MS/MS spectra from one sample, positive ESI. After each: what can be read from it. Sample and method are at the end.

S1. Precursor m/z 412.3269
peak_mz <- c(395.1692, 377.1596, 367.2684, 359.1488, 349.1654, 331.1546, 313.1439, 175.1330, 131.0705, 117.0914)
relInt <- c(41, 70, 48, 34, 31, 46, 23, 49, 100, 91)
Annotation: Fragments with one fitting formula: 131.0705 C6H11O3+, 117.0914 C6H13O2+. Elutes at 384 s.

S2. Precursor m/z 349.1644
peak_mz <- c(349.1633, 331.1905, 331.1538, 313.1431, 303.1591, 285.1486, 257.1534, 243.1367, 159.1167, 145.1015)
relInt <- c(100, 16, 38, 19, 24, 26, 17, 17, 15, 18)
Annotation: Losses from the precursor: H2O to 331.1538, CH2O2 to 303.1591, CH2O2 + H2O to 285.1486. Fragments with one fitting formula: 145.1015 C11H13+. Elutes at 388 s.

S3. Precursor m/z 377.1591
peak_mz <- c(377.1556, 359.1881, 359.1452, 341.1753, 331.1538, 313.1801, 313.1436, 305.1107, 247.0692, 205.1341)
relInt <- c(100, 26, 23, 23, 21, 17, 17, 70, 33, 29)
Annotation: Losses from the precursor: CH2O2 to 331.1538, CH2O2 + H2O to 313.1436. Elutes at 393 s.

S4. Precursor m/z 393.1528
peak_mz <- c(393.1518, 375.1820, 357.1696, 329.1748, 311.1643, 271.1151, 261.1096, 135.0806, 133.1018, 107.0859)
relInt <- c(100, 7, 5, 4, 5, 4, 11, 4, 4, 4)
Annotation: Fragments with one fitting formula: 135.0806 C9H11O+, 133.1018 C10H13+, 107.0859 C8H11+. Elutes at 397 s.

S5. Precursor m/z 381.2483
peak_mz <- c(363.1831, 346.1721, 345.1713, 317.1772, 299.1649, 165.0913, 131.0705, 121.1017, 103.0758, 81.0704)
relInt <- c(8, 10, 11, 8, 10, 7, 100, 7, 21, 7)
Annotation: Main product ions: 165.0913 C10H13O2+, 131.0705 C6H11O3+, 121.1017 C9H13+, 103.0758 C5H11O2+, 81.0704 C6H9+. Best ion formula, uncertain: C18H37O8+. (p = 0.59). Elutes at 400 s.

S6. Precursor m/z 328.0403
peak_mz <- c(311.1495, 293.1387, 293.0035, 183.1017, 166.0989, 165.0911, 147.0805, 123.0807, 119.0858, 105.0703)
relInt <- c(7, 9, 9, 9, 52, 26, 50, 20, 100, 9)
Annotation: Fragments with one fitting formula: 123.0807 C8H11O+, 119.0858 C9H11+, 105.0703 C8H9+. Tentative formulas, best first: C14H15ClNO4S+, score 0.46. Elutes at 404 s.

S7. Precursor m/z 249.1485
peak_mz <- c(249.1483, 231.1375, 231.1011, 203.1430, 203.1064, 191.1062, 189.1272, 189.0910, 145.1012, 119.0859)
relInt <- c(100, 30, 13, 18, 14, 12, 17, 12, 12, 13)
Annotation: Losses from the precursor: H2O to 231.1375, CH2O2 to 203.1430, C2H6O to 203.1064, C2H4O2 to 189.1272. Peaks explained: 203.1430 C14H19O+, 203.1064 C13H15O2+, 189.1272 C13H17O+. Ion C15H21O3+, likely [M+H]+ of C15H20O3; structure open. Class: Prenol lipids. (p = 0.81). Elutes at 404 s.

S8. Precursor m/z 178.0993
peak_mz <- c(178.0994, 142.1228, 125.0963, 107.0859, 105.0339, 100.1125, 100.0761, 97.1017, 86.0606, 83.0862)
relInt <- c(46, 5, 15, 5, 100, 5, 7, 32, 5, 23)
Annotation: Fragments: 100.1125 C6H14N+, 100.0761 C5H10NO+, 97.1017 C7H13+, 83.0862 C6H11+. [M+H]+ of C8H16ClNO; best candidate, uncertain: 8-chlorooctanamide, NC(=O)CCCCCCCCl. (p = 0.57). Elutes at 405 s.
Chance of each structure for C8H16ClNO [M+H]+: 8-chlorooctanamide, NC(=O)CCCCCCCCl 0.57; none of these 0.43

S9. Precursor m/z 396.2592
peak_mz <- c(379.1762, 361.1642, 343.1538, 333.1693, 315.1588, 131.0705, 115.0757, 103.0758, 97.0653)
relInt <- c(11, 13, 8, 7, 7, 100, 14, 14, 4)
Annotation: Main product ions: 131.0705 C6H11O3+, 103.0758 C5H11O2+. Best ion formula, uncertain: C18H38NO8+. (p = 0.53). Elutes at 406 s.

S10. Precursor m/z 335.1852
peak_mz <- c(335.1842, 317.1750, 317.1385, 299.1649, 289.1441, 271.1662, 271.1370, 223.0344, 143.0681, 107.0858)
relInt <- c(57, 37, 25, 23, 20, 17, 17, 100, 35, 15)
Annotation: Losses from the precursor: H2O to 317.1750, 2 H2O to 299.1649, C2H6O to 289.1441. Main product ions: 317.1750 C19H25O4+, 299.1649 C19H23O3+, 289.1441 C17H21O4+, 107.0858 C8H11+. Ion formula C19H27O5+; adduct and structure open. (p = 0.90). Elutes at 407 s.

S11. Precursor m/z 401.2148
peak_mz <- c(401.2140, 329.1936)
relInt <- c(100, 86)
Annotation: Best ion formula, uncertain: C18H34NaO8+. (p = 0.54). Elutes at 408 s.
Chance of each structure for C18H34O8 [M+Na]+: CCCCCCC(=O)OCCOCCOCCOCCOCCC(=O)O 0.23; C=CC(=O)OCCOCCOCCOCCOCCOCCOCCC 0.05; none of these 0.72

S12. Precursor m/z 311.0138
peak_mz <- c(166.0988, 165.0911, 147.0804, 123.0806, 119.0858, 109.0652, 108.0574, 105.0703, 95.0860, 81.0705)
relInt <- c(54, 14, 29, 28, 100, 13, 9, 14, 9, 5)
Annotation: Fragments with one fitting formula: 109.0652 C7H9O+, 105.0703 C8H9+, 95.0860 C7H11+, 81.0705 C6H9+. Elutes at 413 s.

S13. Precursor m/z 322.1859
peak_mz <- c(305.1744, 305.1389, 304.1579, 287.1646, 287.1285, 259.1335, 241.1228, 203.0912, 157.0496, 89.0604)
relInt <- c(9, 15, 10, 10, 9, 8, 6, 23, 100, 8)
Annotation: Fragments: 203.0912 C9H15O5+, 157.0496 C7H9O4+. Ion C14H28NO7+, likely [M+NH4]+ of C14H24O7; structure open. (p = 0.88). Elutes at 415 s.

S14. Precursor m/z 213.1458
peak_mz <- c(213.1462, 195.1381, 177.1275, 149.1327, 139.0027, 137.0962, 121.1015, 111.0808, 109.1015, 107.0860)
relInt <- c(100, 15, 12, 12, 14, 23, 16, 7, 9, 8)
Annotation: Fragments with one fitting formula: 137.0962 C9H13O+. Elutes at 417 s.

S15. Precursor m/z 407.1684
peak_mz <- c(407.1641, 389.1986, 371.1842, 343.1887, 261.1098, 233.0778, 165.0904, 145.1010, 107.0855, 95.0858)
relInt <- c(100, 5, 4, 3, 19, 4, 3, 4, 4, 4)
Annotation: Fragments with one fitting formula: 107.0855 C8H11+, 95.0858 C7H11+. Elutes at 418 s.

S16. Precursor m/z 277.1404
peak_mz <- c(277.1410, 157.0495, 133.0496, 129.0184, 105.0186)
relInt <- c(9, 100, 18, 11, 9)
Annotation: Best ion formula, uncertain: C14H22NaO4+. This scan alone may not settle the call. (p = 0.54). Elutes at 423 s.

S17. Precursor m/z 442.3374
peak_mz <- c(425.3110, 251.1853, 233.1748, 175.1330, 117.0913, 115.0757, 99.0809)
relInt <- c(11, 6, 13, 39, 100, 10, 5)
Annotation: Assigned ions: 425.3110 C21H45O8+, 251.1853 C12H27O5+, 233.1748 C12H25O4+, 175.1330 C9H19O3+, 117.0913 C6H13O2+, 115.0757 C6H11O2+. [M+NH4]+ of C21H44O8, probably PPG (7), CC(O)COC(C)COC(C)COC(C)COC(C)COC(C)COC(C)CO. Class: Organooxygen compounds. (p = 0.76). Elutes at 423 s.
Chance of each structure for C21H44O8 [M+NH4]+: PPG (7), CC(O)COC(C)COC(C)COC(C)COC(C)COC(C)COC(C)CO 0.76; CC(O)COCC(C)OCC(C)OCC(C)OCC(C)OCC(C)OCC(C)O 0.04; none of these 0.20

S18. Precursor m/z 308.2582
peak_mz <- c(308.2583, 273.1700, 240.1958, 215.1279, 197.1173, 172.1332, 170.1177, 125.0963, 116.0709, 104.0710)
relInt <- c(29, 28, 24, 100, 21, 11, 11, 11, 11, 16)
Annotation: Losses from the precursor: C5H8 to 240.1958. Ion formula C19H34NO2+; adduct and structure open. This scan alone may not settle the call. Some main peaks are unassigned, so the spectrum may be mixed. Elutes at 425 s.

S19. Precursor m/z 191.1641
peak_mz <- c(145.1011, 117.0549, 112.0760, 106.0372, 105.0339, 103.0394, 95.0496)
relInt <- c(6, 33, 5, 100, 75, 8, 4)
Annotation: Unassigned. Elutes at 425 s.

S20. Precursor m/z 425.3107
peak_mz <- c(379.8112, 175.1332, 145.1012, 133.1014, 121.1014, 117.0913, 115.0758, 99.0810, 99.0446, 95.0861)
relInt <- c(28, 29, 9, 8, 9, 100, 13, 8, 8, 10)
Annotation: Assigned ions: 175.1332 C9H19O3+, 117.0913 C6H13O2+, 115.0758 C6H11O2+. Likely PPG (7), CC(O)COC(C)COC(C)COC(C)COC(C)COC(C)COC(C)CO or a close isomer (C21H44O8, [M+H]+). Class: Organooxygen compounds. (p = 0.79). Elutes at 426 s.
Chance of each structure for C21H44O8 [M+H]+: PPG (7), CC(O)COC(C)COC(C)COC(C)COC(C)COC(C)COC(C)CO 0.29; CC(O)COCC(C)OCC(C)OCC(C)OCC(C)OCC(C)OCC(C)O 0.05; OCCCOCCCOCCCOCCCOCCCOCCCOCCCO 0.04; none of these 0.62

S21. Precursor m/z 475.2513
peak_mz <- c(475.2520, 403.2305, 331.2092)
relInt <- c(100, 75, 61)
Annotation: Ion C21H40NaO10+, likely [M+Na]+ of C21H40O10; structure open. (p = 0.81). Elutes at 432 s.

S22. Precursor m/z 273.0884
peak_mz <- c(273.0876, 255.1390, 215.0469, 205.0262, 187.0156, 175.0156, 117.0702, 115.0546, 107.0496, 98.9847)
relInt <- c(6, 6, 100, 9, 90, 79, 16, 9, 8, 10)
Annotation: Peaks explained: 215.0469 C9H12O4P+, 187.0156 C7H8O4P+, 175.0156 C6H8O4P+, 117.0702 C9H9+. Best ion formula, uncertain: C12H18O5P+. (p = 0.78). Elutes at 433 s.

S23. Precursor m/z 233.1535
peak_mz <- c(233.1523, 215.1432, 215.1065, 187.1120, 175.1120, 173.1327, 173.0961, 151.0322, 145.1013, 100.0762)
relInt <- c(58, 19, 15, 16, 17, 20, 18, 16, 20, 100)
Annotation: Losses from the precursor: H2O to 215.1432, C2H6O to 187.1120, C2H4O2 to 173.1327. Fragments with one fitting formula: 173.1327 C13H17+, 145.1013 C11H13+. Elutes at 434 s.

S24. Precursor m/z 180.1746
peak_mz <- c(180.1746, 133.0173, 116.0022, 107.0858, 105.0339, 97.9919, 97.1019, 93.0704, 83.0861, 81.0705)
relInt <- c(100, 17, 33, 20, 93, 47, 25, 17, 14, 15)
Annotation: Ion formula C12H22N+; adduct and structure open. Possibly formed in the source. Elutes at 440 s.

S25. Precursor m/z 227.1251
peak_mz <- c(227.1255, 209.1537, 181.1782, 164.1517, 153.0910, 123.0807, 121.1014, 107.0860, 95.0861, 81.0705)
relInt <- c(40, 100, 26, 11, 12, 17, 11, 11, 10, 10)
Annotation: Best ion formula, uncertain: C10H20NaO4+. The call may need more than this one scan. Elutes at 443 s.

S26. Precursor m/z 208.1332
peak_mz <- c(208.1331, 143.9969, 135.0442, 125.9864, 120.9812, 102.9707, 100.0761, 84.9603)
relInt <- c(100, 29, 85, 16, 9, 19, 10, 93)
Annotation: Peaks explained: 135.0442 C8H7O2+, 100.0761 C5H10NO+. Ion formula C12H18NO2+; adduct and structure open. Elutes at 445 s.

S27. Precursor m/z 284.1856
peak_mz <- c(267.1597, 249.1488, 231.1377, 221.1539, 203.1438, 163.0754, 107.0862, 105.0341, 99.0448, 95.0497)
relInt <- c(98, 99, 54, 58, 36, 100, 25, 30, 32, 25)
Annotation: Losses from the precursor: NH3 to 267.1597, H2O + NH3 to 249.1488. Fragments: 267.1597 C15H23O4+, 249.1488 C15H21O3+, 231.1377 C15H19O2+, 221.1539 C14H21O2+, 203.1438 C14H19O+, 99.0448 C5H7O2+. Ion C15H26NO4+, likely [M+NH4]+ of C15H22O4; structure open. (p = 0.93). Elutes at 451 s.

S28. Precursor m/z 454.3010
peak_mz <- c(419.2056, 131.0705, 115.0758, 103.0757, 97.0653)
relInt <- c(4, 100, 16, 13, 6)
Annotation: Ion C21H44NO9+, likely [M+NH4]+ of C21H40O9; structure open. This scan alone may not settle the call. (p = 0.72). Elutes at 452 s.

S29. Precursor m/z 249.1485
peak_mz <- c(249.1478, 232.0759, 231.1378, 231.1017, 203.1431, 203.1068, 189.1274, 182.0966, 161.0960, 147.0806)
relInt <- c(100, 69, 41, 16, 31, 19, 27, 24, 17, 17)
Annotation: Losses from the precursor: H2O to 231.1378, CH2O2 to 203.1431, C2H6O to 203.1068, C2H4O2 to 189.1274. Fragments with one fitting formula: 147.0806 C10H11O+. Elutes at 453 s.

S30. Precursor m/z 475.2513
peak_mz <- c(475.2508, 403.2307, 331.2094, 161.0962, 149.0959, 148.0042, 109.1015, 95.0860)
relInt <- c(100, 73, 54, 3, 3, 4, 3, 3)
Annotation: Ion C21H40NaO10+, likely [M+Na]+ of C21H40O10; structure open. (p = 0.79). Elutes at 457 s.

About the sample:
Source given for the study: environmental samples
Acquired on: Q Exactive
Preparation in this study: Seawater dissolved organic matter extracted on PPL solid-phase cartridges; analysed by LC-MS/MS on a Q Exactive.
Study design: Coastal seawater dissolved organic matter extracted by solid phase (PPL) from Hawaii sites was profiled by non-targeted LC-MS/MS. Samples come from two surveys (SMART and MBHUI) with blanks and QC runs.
Extract: PPL solid phase extraction
Material: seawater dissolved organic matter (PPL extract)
Setting: coastal survey (SMART)
Dataset: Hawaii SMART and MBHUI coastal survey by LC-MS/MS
